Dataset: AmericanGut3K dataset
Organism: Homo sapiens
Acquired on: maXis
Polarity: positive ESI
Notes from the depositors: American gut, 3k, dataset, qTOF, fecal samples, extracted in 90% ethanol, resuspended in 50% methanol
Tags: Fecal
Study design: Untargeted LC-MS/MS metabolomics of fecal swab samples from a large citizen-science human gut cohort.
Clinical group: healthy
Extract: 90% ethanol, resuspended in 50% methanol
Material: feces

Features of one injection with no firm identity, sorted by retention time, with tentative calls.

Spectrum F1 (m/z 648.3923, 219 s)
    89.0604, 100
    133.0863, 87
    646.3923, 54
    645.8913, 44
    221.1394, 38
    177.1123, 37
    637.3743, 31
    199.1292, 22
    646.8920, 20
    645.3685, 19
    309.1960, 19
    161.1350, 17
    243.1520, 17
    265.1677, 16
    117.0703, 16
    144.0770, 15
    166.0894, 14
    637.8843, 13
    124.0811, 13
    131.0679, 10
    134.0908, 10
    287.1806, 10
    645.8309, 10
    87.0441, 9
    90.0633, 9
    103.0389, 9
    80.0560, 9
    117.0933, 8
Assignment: Best ion formula, uncertain: C32H58NO12+. This scan alone may not settle the call. Estimated probability 0.83.
Peak assignments: 87.0441 C4H7O2+; 89.0604 C4H9O2+; 103.0389 C4H7O3+; 117.0703 C9H9+; 133.0863 C6H13O3+; 177.1123 C8H17O4+; 221.1394 C13H19NO2+•; 265.1677 C15H23NO3+•; 287.1806 C22H23+

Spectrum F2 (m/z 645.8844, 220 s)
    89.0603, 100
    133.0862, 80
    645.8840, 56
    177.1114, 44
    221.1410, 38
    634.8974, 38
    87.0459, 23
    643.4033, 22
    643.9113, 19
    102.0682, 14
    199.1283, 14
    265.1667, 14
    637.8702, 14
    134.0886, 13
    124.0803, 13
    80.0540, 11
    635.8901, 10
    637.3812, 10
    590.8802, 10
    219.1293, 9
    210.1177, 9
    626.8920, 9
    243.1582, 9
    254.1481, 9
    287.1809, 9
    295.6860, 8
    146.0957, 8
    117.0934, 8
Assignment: Low-mass fragments fit 146.0957 C10H12N+, 133.0862 C6H13O3+, 89.0603 C4H9O2+. Formula: undetermined. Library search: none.

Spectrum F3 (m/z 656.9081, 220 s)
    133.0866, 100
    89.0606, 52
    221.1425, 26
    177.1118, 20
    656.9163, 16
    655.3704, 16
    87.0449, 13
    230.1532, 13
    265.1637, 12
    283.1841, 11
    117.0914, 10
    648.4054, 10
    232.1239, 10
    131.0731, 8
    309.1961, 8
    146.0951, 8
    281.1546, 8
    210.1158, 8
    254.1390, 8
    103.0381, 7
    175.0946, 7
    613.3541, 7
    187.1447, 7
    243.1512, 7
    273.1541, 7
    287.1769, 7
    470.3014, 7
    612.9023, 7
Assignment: Low-mass fragments fit 133.0866 C6H13O3+, 117.0914 C6H13O2+, 103.0381 C4H7O3+, 87.0449 C4H7O2+. Formula: undetermined. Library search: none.
